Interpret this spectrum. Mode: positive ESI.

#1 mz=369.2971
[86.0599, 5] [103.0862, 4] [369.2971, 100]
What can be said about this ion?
Composition C20H42NaO4+; not identified further. Another ion of the same compound would help confirm this. Observed at 472 s.

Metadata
Organism or sample type: Mus musculus
MS platform: Q Exactive
Study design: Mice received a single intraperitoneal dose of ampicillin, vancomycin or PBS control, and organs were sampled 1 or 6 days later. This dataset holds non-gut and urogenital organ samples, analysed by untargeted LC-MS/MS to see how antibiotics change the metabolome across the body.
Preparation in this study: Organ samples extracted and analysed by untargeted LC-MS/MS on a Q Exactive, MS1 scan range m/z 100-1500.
Material: blood
Sex: female
Dataset: ABX 3D Mouse Plates 22-28
